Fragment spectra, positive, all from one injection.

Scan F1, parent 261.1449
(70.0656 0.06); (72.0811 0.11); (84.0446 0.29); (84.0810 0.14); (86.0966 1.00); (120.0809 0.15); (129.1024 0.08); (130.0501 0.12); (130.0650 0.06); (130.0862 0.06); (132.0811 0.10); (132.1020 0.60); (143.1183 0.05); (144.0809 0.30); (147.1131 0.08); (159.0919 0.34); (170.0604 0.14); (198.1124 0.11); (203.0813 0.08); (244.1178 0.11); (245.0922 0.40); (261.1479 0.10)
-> [M+H]+ of C11H20N2O5; a weak lead is gamma-Glutamylleucine, CC(C)CC(NC(=O)CCC(N)C(=O)O)C(=O)O or something close to it. Class: Carboxylic acids and derivatives. (p = 0.52). Retention time: 1.2 min.
Ranked candidates for C11H20N2O5 [M+H]+: gamma-Glutamylleucine, CC(C)CC(NC(=O)CCC(N)C(=O)O)C(=O)O: 0.52 | gamma-Glu-Ile, CCC(C)C(NC(=O)CCC(N)C(=O)O)C(=O)O: 0.05 | something else: 0.43
Annotated peaks: 261.1479: C11H21N2O5+ precursor | 244.1178: C11H18NO5+ | 198.1124: C10H16NO3+ | 159.0919: C10H11N2+ | 147.1131: C6H15N2O2+ | 144.0809: C10H10N+ | 143.1183: C7H15N2O+ | 132.1020: C6H14NO2+ | 132.0811: C9H10N+ | 130.0862: C6H12NO2+ | 130.0650: C9H8N+ | 130.0501: C5H8NO3+ | 86.0966: C5H12N+ | 84.0810: C5H10N+ | 84.0446: C4H6NO+ | 72.0811: C4H10N+ | 70.0656: C4H8N+

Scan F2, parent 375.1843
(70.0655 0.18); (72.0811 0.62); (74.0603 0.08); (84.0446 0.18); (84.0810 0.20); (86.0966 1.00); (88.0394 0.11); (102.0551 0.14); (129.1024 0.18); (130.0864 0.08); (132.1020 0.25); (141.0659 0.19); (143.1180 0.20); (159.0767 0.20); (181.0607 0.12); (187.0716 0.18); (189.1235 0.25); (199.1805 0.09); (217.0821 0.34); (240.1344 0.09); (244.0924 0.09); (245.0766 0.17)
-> Small ions: 159.0767 C6H11N2O3+, 141.0659 C6H9N2O2+, 130.0864 C6H12NO2+, 102.0551 C4H8NO2+, 88.0394 C3H6NO2+, 86.0966 C5H12N+, 84.0810 C5H10N+, 84.0446 C4H6NO+, 74.0603 C3H8NO+, 72.0811 C4H10N+, 70.0655 C4H8N+. No formula scored well. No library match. Retention time: 1.2 min.

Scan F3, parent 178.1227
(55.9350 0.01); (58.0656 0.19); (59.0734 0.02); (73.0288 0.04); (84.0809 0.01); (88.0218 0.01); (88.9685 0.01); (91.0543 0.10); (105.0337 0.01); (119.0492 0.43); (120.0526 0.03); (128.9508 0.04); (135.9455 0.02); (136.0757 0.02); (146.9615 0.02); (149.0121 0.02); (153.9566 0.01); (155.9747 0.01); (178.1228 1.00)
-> [M]+ of C11H16NO, probably trimethyl(phenacyl)azanium, C[N+](C)(C)CC(=O)c1ccccc1. (p = 0.76). Retention time: 1.2 min.
Ranked candidates for C11H16NO [M]+: trimethyl(phenacyl)azanium, C[N+](C)(C)CC(=O)c1ccccc1: 0.76 | something else: 0.24
Annotated peaks: 178.1228: C11H16NO+ precursor | 136.0757: C8H10NO+ | 119.0492: C8H7O+ | 91.0543: C7H7+ | 58.0656: C3H8N+ dimethyliminium

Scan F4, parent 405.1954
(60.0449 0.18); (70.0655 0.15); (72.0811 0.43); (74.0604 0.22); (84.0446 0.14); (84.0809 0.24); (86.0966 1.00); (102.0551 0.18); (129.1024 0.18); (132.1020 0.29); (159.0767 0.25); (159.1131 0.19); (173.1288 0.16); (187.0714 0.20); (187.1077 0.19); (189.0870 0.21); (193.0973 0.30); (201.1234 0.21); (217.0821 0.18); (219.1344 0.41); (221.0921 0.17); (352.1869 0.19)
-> C16H29N4O8+; most likely C16H28N4O8 as [M+H]+. No structure assigned. A better scan would help confirm this. (p = 0.72). Retention time: 1.2 min.
Annotated peaks: 221.0921: C11H13N2O3+ | 219.1344: C9H19N2O4+ | 217.0821: C8H13N2O5+ | 201.1234: C9H17N2O3+ | 193.0973: C10H13N2O2+ | 189.0870: C7H13N2O4+ | 187.1077: C8H15N2O3+ | 187.0714: C7H11N2O4+ | 173.1288: C8H17N2O2+ | 159.1131: C7H15N2O2+ | 159.0767: C6H11N2O3+ | 132.1020: C6H14NO2+ | 102.0551: C4H8NO2+ | 86.0966: C5H12N+ | 84.0809: C5H10N+ | 84.0446: C4H6NO+ | 74.0604: C3H8NO+ | 72.0811: C4H10N+ | 70.0655: C4H8N+ | 60.0449: C2H6NO+

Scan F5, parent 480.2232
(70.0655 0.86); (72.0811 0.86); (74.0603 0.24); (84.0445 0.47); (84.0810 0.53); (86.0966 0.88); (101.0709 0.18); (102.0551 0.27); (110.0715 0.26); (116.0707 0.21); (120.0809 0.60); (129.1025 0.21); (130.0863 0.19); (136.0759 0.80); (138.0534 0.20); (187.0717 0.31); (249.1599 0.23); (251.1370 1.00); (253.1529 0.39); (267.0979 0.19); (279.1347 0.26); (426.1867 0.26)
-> Tentative composition C24H34NO9+. The call may need more than this one scan. (p = 0.51). Retention time: 1.3 min.
Annotated peaks: 426.1867: C21H30O9+•

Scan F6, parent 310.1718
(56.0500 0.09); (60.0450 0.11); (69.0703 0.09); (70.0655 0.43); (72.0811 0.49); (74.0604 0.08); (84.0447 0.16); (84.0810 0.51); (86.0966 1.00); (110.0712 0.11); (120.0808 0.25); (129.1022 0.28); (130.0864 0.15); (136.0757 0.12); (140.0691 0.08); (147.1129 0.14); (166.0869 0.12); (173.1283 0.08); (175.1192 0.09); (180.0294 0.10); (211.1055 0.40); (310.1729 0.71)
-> Tentative composition C13H25N3NaO4+. A better scan would help confirm this. (p = 0.67). Retention time: 1.3 min.
Annotated peaks: 310.1729: C13H25N3NaO4+ precursor | 211.1055: C8H16N2NaO3+ | 173.1283: C8H17N2O2+ | 166.0869: C9H12NO2+ | 147.1129: C6H15N2O2+ | 140.0691: C5H11NNaO2+ | 136.0757: C8H10NO+ | 130.0864: C6H12NO2+ | 110.0712: C5H8N3+ | 86.0966: C5H12N+ | 84.0810: C5H10N+ | 84.0447: C4H6NO+ | 74.0604: C3H8NO+ | 72.0811: C4H10N+ | 70.0655: C4H8N+ | 69.0703: C5H9+ | 60.0450: C2H6NO+ | 56.0500: C3H6N+

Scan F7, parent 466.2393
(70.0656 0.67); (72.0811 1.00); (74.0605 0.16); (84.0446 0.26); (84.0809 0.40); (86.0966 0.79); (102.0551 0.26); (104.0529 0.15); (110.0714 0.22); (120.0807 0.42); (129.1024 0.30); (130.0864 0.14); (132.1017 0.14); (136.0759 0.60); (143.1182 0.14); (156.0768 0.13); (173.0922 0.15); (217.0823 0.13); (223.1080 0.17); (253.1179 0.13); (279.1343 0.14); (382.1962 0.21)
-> Small ions: 173.0922 C7H13N2O3+, 156.0768 C6H10N3O2+, 143.1182 C7H15N2O+, 136.0759 C8H10NO+, 130.0864 C6H12NO2+, 110.0714 C5H8N3+, 102.0551 C4H8NO2+, 86.0966 C5H12N+, 84.0809 C5H10N+, 84.0446 C4H6NO+, 74.0605 C3H8NO+, 72.0811 C4H10N+, 70.0656 C4H8N+. Tentative formulas, best first: C19H36N3O10+, score 0.16. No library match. Retention time: 1.3 min.

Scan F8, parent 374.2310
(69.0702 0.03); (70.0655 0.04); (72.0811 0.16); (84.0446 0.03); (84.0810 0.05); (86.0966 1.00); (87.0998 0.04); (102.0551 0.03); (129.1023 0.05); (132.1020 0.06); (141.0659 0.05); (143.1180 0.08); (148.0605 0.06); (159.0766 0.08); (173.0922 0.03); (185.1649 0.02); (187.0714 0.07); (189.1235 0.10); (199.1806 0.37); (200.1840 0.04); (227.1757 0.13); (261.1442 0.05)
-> C17H32N3O6+; most likely C17H31N3O6 as [M+H]+. No structure assigned. (p = 1.00). Retention time: 1.3 min.
Ranked candidates for C17H31N3O6 [M+H]+: Leu-Leu-Glu, CC(C)CC(N)C(=O)NC(CC(C)C)C(=O)NC(CCC(=O)O)C(=O)O: 0.11 | Ile-Leu-Glu, CCC(C)C(N)C(=O)NC(CC(C)C)C(=O)NC(CCC(=O)O)C(=O)O: 0.06 | Ile-Ile-Glu, CCC(C)C(N)C(=O)NC(C(=O)NC(CCC(=O)O)C(=O)O)C(C)CC: 0.04 | something else: 0.79
Annotated peaks: 261.1442: C11H21N2O5+ | 227.1757: C12H23N2O2+ | 199.1806: C11H23N2O+ | 189.1235: C8H17N2O3+ | 187.0714: C7H11N2O4+ | 159.0766: C6H11N2O3+ | 148.0605: C5H10NO4+ | 143.1180: C7H15N2O+ | 141.0659: C6H9N2O2+ | 132.1020: C6H14NO2+ | 86.0966: C5H12N+ | 84.0810: C5H10N+ | 72.0811: C4H10N+ | 70.0655: C4H8N+

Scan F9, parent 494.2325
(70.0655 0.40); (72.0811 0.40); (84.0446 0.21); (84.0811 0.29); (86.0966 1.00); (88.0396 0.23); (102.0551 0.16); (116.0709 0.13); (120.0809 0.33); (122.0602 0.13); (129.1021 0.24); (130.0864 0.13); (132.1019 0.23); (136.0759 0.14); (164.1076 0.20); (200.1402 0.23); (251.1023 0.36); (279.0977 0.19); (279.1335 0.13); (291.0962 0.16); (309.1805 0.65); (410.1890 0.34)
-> Small ions: 164.1076 C10H14NO+, 136.0759 C8H10NO+, 130.0864 C6H12NO2+, 116.0709 C5H10NO2+, 102.0551 C4H8NO2+, 88.0396 C3H6NO2+, 86.0966 C5H12N+, 84.0811 C5H10N+, 84.0446 C4H6NO+, 72.0811 C4H10N+, 70.0655 C4H8N+. Tentative formulas, best first: C24H36N3O6S+, score 0.21. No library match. Retention time: 1.3 min.

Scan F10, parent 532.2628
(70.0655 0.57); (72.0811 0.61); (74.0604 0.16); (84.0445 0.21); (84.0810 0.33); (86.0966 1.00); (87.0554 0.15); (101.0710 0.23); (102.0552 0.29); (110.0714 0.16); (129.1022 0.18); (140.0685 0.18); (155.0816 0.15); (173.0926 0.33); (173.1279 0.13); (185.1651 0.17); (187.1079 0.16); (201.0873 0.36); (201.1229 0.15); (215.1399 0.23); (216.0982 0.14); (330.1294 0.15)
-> Small ions: 102.0552 C4H8NO2+, 101.0710 C4H9N2O+, 87.0554 C3H7N2O+, 86.0966 C5H12N+, 84.0810 C5H10N+, 84.0445 C4H6NO+, 74.0604 C3H8NO+, 72.0811 C4H10N+, 70.0655 C4H8N+. No formula scored well. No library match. Retention time: 1.3 min.

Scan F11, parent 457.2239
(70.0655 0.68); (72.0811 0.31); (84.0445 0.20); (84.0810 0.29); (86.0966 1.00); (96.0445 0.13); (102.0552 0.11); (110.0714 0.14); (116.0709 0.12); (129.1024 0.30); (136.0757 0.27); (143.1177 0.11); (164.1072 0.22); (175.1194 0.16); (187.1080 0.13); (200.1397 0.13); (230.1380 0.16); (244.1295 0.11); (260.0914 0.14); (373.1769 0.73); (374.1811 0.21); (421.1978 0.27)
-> Small ions: 116.0709 C5H10NO2+, 102.0552 C4H8NO2+, 96.0445 C5H6NO+, 86.0966 C5H12N+, 84.0810 C5H10N+, 84.0445 C4H6NO+, 72.0811 C4H10N+, 70.0655 C4H8N+. No formula scored well. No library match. Retention time: 1.3 min.

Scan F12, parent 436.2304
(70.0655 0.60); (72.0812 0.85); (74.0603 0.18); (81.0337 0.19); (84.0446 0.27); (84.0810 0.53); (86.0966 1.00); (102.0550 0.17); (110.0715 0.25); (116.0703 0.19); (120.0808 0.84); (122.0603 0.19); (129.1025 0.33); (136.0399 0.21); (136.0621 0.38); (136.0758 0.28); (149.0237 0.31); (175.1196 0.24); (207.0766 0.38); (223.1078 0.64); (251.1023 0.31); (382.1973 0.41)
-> Small ions: 122.0603 C7H8NO+, 116.0703 C5H10NO2+, 102.0550 C4H8NO2+, 86.0966 C5H12N+, 84.0810 C5H10N+, 84.0446 C4H6NO+, 81.0337 C5H5O+, 74.0603 C3H8NO+, 72.0812 C4H10N+, 70.0655 C4H8N+. No formula scored well. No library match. Retention time: 1.3 min.

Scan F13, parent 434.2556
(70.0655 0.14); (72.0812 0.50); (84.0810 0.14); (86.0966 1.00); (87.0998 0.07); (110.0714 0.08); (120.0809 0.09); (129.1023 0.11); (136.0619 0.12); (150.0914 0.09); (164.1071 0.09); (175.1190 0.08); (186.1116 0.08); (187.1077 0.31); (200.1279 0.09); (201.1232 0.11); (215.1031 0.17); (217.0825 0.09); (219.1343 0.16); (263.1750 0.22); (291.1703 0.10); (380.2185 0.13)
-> Small ions: 110.0714 C5H8N3+, 86.0966 C5H12N+, 84.0810 C5H10N+, 72.0812 C4H10N+, 70.0655 C4H8N+. No formula scored well. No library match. Retention time: 1.3 min.

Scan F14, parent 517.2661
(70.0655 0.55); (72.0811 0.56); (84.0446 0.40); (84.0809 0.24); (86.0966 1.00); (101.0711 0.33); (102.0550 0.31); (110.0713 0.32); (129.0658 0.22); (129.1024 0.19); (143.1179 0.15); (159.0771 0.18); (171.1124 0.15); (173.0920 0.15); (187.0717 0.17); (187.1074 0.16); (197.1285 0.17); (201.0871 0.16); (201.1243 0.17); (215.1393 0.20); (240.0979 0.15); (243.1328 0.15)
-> Small ions: 173.0920 C7H13N2O3+, 129.0658 C5H9N2O2+, 110.0713 C5H8N3+, 102.0550 C4H8NO2+, 101.0711 C4H9N2O+, 86.0966 C5H12N+, 84.0809 C5H10N+, 84.0446 C4H6NO+, 72.0811 C4H10N+, 70.0655 C4H8N+. Tentative formulas, best first: C26H37N4O7+, score 0.10. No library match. Retention time: 1.3 min.

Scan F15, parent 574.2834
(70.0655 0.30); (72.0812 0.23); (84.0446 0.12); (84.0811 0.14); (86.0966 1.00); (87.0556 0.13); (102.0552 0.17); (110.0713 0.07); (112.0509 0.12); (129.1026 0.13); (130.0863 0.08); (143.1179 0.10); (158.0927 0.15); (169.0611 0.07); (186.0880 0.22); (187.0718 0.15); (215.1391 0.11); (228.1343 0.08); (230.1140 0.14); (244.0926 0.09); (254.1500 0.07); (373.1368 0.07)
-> Small ions: 169.0611 C7H9N2O3+, 110.0713 C5H8N3+, 102.0552 C4H8NO2+, 87.0556 C3H7N2O+, 86.0966 C5H12N+, 84.0811 C5H10N+, 84.0446 C4H6NO+, 72.0812 C4H10N+, 70.0655 C4H8N+. No formula scored well. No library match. Retention time: 1.3 min.

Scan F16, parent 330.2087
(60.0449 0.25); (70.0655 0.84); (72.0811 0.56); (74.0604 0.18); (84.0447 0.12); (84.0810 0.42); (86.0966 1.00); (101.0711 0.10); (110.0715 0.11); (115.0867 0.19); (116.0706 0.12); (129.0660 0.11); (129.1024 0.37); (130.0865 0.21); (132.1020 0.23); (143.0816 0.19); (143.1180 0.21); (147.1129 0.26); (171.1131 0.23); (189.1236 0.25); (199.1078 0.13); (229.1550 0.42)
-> Small ions: 130.0865 C6H12NO2+, 129.0660 C5H9N2O2+, 116.0706 C5H10NO2+, 115.0867 C5H11N2O+, 101.0711 C4H9N2O+, 86.0966 C5H12N+, 84.0810 C5H10N+, 84.0447 C4H6NO+, 74.0604 C3H8NO+, 72.0811 C4H10N+, 70.0655 C4H8N+, 60.0449 C2H6NO+. Tentative formulas, best first: C17H32NO3S+, score 0.09. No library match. Retention time: 1.3 min.

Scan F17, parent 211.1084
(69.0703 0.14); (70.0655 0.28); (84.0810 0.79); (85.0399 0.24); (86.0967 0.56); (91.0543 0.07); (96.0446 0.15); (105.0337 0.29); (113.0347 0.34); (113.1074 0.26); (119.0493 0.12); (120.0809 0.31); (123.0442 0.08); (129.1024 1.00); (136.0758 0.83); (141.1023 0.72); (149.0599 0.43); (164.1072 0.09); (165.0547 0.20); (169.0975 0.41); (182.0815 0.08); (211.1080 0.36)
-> C10H15N2O3+; most likely C10H14N2O3 as [M+H]+. No structure assigned. (p = 0.75). Retention time: 1.3 min.
Annotated peaks: 211.1080: C10H15N2O3+ precursor | 182.0815: C9H12NO3+ | 169.0975: C8H13N2O2+ | 165.0547: C9H9O3+ | 149.0599: C9H9O2+ | 141.1023: C7H13N2O+ | 136.0758: C8H10NO+ | 123.0442: C7H7O2+ | 119.0493: C8H7O+ | 113.1074: C6H13N2+ | 113.0347: C4H5N2O2+ | 105.0337: C7H5O+ | 96.0446: C5H6NO+ | 91.0543: C7H7+ | 86.0967: C5H12N+ | 85.0399: C3H5N2O+ | 84.0810: C5H10N+ | 70.0655: C4H8N+ | 69.0703: C5H9+

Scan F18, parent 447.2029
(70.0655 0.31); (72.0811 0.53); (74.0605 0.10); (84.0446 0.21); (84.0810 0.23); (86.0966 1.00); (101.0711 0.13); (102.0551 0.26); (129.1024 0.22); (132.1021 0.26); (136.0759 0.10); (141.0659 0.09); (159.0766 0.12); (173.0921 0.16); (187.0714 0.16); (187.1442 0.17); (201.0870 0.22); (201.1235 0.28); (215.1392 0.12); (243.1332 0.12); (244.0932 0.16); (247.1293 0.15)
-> Small ions: 173.0921 C7H13N2O3+, 159.0766 C6H11N2O3+, 141.0659 C6H9N2O2+, 136.0759 C8H10NO+, 132.1021 C6H14NO2+, 102.0551 C4H8NO2+, 101.0711 C4H9N2O+, 86.0966 C5H12N+, 84.0810 C5H10N+, 84.0446 C4H6NO+, 74.0605 C3H8NO+, 72.0811 C4H10N+, 70.0655 C4H8N+. Tentative formulas, best first: C25H27N4O4+, score 0.40. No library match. Retention time: 1.3 min.

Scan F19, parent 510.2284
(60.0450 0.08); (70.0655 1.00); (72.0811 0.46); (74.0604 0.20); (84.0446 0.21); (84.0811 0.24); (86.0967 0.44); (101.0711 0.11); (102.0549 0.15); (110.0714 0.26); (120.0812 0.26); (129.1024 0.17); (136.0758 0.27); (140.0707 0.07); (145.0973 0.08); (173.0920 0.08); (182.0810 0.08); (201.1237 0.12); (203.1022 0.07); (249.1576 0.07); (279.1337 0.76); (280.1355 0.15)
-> Small ions: 173.0920 C7H13N2O3+, 145.0973 C6H13N2O2+, 102.0549 C4H8NO2+, 101.0711 C4H9N2O+, 86.0967 C5H12N+, 84.0811 C5H10N+, 84.0446 C4H6NO+, 74.0604 C3H8NO+, 72.0811 C4H10N+, 70.0655 C4H8N+, 60.0450 C2H6NO+. Tentative formulas, best first: C20H36N3O12+, score 0.12. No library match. Retention time: 1.3 min.

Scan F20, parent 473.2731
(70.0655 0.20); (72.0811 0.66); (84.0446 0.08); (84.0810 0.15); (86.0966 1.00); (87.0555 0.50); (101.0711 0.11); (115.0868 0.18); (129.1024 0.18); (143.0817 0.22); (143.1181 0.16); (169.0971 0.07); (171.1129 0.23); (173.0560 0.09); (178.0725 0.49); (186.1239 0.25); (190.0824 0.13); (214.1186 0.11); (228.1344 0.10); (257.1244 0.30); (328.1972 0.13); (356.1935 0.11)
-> Small ions: 143.1181 C7H15N2O+, 143.0817 C6H11N2O2+, 115.0868 C5H11N2O+, 101.0711 C4H9N2O+, 87.0555 C3H7N2O+, 86.0966 C5H12N+, 84.0810 C5H10N+, 84.0446 C4H6NO+, 72.0811 C4H10N+, 70.0655 C4H8N+. No formula scored well. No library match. Retention time: 1.3 min.

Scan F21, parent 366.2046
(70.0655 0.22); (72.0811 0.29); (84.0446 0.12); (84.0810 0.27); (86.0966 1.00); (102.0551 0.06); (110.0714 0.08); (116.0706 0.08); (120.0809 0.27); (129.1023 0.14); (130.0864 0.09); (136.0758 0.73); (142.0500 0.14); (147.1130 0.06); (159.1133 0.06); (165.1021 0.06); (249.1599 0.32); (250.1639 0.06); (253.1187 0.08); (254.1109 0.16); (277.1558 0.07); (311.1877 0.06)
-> Tentative composition C18H28N3O5+. A better scan would help confirm this. (p = 0.61). Retention time: 1.4 min.
Annotated peaks: 277.1558: C15H21N2O3+ | 253.1187: C12H17N2O4+ | 249.1599: C14H21N2O2+ | 165.1021: C9H13N2O+ | 159.1133: C7H15N2O2+ | 147.1130: C6H15N2O2+ | 142.0500: C6H8NO3+ | 136.0758: C8H10NO+ | 130.0864: C6H12NO2+ | 116.0706: C5H10NO2+ | 110.0714: C5H8N3+ | 102.0551: C4H8NO2+ | 86.0966: C5H12N+ | 84.0810: C5H10N+ | 84.0446: C4H6NO+ | 72.0811: C4H10N+ | 70.0655: C4H8N+

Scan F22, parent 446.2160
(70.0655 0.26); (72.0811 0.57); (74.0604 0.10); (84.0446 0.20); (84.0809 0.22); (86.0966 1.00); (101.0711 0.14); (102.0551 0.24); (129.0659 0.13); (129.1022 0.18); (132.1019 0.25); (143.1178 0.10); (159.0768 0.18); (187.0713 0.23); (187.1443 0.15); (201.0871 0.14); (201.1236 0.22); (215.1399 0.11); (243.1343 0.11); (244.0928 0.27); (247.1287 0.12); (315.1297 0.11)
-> Small ions: 159.0768 C6H11N2O3+, 129.0659 C5H9N2O2+, 102.0551 C4H8NO2+, 101.0711 C4H9N2O+, 86.0966 C5H12N+, 84.0809 C5H10N+, 84.0446 C4H6NO+, 74.0604 C3H8NO+, 72.0811 C4H10N+, 70.0655 C4H8N+. No formula scored well. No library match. Retention time: 1.4 min.

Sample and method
Source: Mus musculus
Acquired on: Q Exactive
Strain: C57BL/6N
Material: feces
Method: C18 UHPLC, Q Exactive, positive mode
Study: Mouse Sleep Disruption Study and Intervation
